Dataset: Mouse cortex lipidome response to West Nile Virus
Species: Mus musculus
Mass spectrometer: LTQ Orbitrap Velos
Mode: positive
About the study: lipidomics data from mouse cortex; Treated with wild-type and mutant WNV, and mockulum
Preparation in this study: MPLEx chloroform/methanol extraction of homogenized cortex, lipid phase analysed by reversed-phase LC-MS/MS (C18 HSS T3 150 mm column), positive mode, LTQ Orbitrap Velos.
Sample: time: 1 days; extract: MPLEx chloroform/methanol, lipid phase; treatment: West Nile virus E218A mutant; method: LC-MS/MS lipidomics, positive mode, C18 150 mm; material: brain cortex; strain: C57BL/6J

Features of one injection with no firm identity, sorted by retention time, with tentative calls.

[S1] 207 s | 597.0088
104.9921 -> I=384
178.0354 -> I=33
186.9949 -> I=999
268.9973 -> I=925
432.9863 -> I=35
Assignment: Reads as salt cluster ion (C14H21O14Na8+). (p = 0.94)

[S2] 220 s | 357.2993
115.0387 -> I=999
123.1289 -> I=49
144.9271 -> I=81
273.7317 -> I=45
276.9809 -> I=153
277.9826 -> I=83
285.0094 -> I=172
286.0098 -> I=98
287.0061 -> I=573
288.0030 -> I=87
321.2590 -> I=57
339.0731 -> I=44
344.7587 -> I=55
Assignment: Best ion formula, uncertain: C21H41O4+. Class: Fatty Acyls. A better scan would help confirm this. (p = 0.71).
Fragment ions: 115.0387 C5H7O3+

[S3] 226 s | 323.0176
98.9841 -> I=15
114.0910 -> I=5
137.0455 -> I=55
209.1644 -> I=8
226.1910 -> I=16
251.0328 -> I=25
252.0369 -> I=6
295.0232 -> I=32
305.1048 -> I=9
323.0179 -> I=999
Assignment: Precursor loses CO to 295.0232. Fragments with one fitting formula: 137.0455 C5H5N4O+. No formula scored well. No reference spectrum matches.

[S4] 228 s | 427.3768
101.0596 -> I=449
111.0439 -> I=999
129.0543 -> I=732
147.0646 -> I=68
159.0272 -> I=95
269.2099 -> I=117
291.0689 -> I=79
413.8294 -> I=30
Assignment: Ion C26H51O4+, likely [M+H]+ of C26H50O4; structure open. Class: Fatty Acyls. (p = 0.99).
Fragment ions: 269.2099 C16H29O3+; 147.0646 C6H11O4+; 129.0543 C6H9O3+; 111.0439 C6H7O2+; 101.0596 C5H9O2+
Possible structures for C26H50O4 [M+H]+ (probability): bis(8-methylnonyl) hexanedioate, CC(C)CCCCCCCOC(=O)CCCCC(=O)OCCCCCCCC(C)C 0.21; didecyl hexanedioate, CCCCCCCCCCOC(=O)CCCCC(=O)OCCCCCCCCCC 0.08; bis(5-methyl-2-propan-2-ylhexyl) hexanedioate, CC(C)CCC(COC(=O)CCCCC(=O)OCC(CCC(C)C)C(C)C)C(C)C 0.03; none of these 0.68

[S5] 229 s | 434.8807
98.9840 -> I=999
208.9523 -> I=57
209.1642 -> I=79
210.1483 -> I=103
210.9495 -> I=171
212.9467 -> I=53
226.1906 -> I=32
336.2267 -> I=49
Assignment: Reads as inorganic or metal-containing ion. (p = 0.80)

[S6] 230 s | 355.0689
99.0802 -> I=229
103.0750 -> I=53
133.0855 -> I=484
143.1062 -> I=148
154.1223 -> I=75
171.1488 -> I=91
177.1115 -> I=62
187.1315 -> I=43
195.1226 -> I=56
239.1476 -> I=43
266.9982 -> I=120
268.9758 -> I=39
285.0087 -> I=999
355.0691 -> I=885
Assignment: Reads as siloxane background ion. A better scan would help confirm this. (p = 0.93)

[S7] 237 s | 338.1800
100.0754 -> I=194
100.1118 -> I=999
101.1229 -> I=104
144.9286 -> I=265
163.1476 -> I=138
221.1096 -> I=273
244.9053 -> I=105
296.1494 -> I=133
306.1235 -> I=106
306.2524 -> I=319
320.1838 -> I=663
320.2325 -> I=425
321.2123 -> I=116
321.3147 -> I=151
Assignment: Fragments with one fitting formula: 100.1118 C6H14N+. No formula scored well. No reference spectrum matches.

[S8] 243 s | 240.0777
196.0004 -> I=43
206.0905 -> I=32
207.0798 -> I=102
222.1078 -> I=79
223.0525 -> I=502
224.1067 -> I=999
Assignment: Ion formula C12H15ClNO2+; adduct and structure open. A better scan would help confirm this. Some main peaks are unassigned, so the spectrum may be mixed.

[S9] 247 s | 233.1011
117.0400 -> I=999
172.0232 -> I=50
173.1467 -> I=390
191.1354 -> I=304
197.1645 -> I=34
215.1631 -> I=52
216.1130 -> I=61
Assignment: Ion formula C10H17O6+; adduct and structure open. A better scan would help confirm this.

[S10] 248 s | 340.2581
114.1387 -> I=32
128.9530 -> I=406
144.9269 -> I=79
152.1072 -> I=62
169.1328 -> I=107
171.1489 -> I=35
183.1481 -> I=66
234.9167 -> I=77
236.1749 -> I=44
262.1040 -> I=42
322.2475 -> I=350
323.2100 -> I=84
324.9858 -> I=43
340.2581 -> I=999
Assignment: Ion formula C18H34N3O3+; adduct and structure open. A better scan would help confirm this.

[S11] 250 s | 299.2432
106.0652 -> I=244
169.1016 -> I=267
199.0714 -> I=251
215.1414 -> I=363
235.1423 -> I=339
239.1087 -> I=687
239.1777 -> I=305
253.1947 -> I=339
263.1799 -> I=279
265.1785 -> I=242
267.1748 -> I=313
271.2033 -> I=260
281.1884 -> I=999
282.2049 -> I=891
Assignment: No formula scored well. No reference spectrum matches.

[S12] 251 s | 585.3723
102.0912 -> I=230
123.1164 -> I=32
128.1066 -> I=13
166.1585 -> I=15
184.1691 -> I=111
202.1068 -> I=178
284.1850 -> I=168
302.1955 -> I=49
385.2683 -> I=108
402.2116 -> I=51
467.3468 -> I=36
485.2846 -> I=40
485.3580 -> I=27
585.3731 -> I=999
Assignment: Ion C30H53N2O9+, likely [M+H]+ of C30H52N2O9; structure open. (p = 0.71).
Fragment ions: 585.3731 C30H53N2O9+ precursor; 485.3580 C26H49N2O6+; 485.2846 C24H41N2O8+; 467.3468 C26H47N2O5+; 402.2116 C19H32NO8+; 385.2683 C20H37N2O5+; 302.1955 C15H28NO5+; 284.1850 C15H26NO4+; 202.1068 C9H16NO4+; 184.1691 C11H22NO+; 166.1585 C11H20N+; 128.1066 C7H14NO+; 123.1164 C9H15+; 102.0912 C5H12NO+

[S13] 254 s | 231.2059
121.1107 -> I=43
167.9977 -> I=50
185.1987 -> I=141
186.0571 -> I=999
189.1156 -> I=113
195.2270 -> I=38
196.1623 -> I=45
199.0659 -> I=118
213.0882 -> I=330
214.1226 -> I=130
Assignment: Ion formula C12H27N2O2+; adduct and structure open. A better scan would help confirm this. Some main peaks are unassigned, so the spectrum may be mixed.

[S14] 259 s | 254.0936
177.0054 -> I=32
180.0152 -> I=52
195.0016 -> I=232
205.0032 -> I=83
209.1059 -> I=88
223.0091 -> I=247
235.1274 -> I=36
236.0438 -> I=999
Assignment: Ion formula C13H17ClNO2+; adduct and structure open. A better scan would help confirm this. Some main peaks are unassigned, so the spectrum may be mixed.

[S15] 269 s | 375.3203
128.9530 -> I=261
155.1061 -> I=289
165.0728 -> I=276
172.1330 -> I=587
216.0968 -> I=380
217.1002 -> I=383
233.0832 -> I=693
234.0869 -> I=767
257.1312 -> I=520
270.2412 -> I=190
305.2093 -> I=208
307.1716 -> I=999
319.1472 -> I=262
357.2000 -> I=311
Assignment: Fragments with one fitting formula: 172.1330 C9H18NO2+. No formula scored well. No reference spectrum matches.

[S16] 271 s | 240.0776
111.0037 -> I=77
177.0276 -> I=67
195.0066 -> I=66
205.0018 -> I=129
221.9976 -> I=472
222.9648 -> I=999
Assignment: Ion formula C12H15ClNO2+; adduct and structure open. A better scan would help confirm this. Some main peaks are unassigned, so the spectrum may be mixed.

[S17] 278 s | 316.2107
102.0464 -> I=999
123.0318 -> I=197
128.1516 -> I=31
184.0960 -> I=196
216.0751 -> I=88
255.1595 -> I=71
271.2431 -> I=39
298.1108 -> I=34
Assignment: Ion C16H30NO5+, likely [M+H]+ of C16H29NO5; structure open. A better scan would help confirm this. (p = 0.85).
Fragment ions: 255.1595 C14H23O4+ loss of C2H7NO; 184.0960 C9H14NO3+; 123.0318 C6H5NO2+•; 102.0464 C8H6+•
Possible structures for C16H29NO5 [M+H]+ (probability): COC(=O)CCC(=O)OCCN1C(C)(C)CC(O)CC1(C)C 0.09; CC1(C)CC(OC(=O)CCCC(=O)O)CC(C)(C)N1CCO (in silico) 0.03; none of these 0.88

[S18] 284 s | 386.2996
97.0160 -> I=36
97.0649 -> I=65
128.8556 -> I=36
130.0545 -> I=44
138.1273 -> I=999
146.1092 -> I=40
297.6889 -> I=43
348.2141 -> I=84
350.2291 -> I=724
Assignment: Fragments with one fitting formula: 138.1273 C9H16N+, 97.0649 C6H9O+. No formula scored well. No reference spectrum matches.

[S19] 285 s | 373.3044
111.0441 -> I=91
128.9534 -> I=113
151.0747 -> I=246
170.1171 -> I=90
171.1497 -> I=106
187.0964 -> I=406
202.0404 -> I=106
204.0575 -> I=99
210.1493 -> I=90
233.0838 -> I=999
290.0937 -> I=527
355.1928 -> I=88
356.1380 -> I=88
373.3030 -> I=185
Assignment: Fragments with one fitting formula: 171.1497 C9H19N2O+, 111.0441 C6H7O2+. No formula scored well. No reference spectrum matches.

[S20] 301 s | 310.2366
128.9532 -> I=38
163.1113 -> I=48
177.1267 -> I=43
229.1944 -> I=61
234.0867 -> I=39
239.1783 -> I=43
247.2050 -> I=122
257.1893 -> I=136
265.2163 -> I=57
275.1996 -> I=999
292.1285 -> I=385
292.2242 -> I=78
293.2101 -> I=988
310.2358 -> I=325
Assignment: Ion C18H32NO3+, likely [M+NH4]+ of C18H28O3; structure open. (p = 0.77).
Fragment ions: 310.2358 C18H32NO3+ precursor; 293.2101 C18H29O3+ loss of NH3; 275.1996 C18H27O2+ loss of H2O + NH3; 265.2163 C17H29O2+ loss of CH3NO; 257.1893 C18H25O+ loss of 2 H2O + NH3; 247.2050 C17H27O+ loss of CH5NO2; 239.1783 C18H23+ loss of H9NO3; 229.1944 C17H25+ loss of CH7NO3; 177.1267 C12H17O+; 163.1113 C11H15O+
Possible structures for C18H28O3 [M+NH4]+ (probability): FA 18:4+1O, CCC=CCC1C(=O)C=CC1CCCCCCCC(=O)O 0.10; 12,13(S)-EOTrE, CCC=CCC1OC1=CC=CCCCCCCCC(=O)O 0.04; none of these 0.86

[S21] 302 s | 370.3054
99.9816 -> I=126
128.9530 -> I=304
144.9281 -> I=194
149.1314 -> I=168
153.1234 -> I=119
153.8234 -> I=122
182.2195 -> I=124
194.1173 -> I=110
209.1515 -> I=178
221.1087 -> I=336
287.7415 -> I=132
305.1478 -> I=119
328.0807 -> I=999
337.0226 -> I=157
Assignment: Fragments with one fitting formula: 149.1314 C11H17+. No formula scored well. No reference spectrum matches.

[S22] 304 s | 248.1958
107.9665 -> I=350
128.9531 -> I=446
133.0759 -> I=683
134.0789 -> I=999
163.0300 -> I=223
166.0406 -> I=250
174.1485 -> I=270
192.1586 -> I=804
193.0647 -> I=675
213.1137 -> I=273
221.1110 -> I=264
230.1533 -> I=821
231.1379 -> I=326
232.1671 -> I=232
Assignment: No formula scored well. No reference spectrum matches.

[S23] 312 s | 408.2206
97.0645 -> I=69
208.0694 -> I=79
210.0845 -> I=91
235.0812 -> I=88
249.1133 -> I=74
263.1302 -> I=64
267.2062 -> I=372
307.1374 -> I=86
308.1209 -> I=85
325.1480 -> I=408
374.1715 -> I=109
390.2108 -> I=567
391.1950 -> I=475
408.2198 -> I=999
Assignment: Precursor loses NH3 to 391.1950, H2O to 390.2108. No formula scored well. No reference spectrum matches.

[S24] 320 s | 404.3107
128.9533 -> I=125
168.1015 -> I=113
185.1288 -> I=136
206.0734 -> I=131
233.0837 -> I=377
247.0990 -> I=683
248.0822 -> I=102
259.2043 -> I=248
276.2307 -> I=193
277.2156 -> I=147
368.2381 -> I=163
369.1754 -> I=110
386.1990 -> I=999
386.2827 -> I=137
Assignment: No formula scored well. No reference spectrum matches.

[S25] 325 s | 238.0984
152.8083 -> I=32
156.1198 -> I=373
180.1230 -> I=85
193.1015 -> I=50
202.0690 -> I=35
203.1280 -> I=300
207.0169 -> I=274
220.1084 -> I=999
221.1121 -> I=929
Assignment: Ion formula C13H17ClNO+; adduct and structure open. A better scan would help confirm this. Some main peaks are unassigned, so the spectrum may be mixed.

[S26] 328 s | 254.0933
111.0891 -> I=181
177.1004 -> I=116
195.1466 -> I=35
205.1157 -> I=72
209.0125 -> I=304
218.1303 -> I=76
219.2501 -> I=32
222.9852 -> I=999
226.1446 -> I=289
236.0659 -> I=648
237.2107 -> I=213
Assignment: Ion formula C13H17ClNO2+; adduct and structure open. A better scan would help confirm this. Some main peaks are unassigned, so the spectrum may be mixed.

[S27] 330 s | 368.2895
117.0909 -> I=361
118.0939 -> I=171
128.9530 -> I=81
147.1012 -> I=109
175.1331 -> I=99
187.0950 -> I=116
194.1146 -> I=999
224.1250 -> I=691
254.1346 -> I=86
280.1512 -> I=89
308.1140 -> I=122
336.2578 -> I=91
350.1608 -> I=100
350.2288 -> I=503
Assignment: Fragments with one fitting formula: 117.0909 C6H13O2+. No formula scored well. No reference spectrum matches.

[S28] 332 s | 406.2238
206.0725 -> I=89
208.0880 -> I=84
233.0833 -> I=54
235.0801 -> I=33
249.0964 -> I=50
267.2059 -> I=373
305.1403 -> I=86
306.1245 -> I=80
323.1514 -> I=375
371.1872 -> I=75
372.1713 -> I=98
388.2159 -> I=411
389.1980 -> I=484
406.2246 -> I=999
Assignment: Ion C22H33ClN3O2+, likely [M+H]+ of C22H32ClN3O2; structure open. (p = 0.83).
Fragment ions: 406.2246 C22H33ClN3O2+ precursor; 389.1980 C22H30ClN2O2+ loss of NH3; 388.2159 C22H31ClN3O+ loss of H2O; 371.1872 C22H28ClN2O+ loss of H2O + NH3; 323.1514 C17H24ClN2O2+ loss of C5H9N; 306.1245 C17H21ClNO2+; 305.1403 C17H22ClN2O+; 267.2059 C15H27N2O2+; 233.0833 C13H14ClN2+; 208.0880 C12H15ClN+; 206.0725 C12H13ClN+

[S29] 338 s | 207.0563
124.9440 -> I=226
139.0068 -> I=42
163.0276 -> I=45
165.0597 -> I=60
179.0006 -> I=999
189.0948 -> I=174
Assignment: Ion formula C12H12ClO+; adduct and structure open. A better scan would help confirm this. Some main peaks are unassigned, so the spectrum may be mixed.
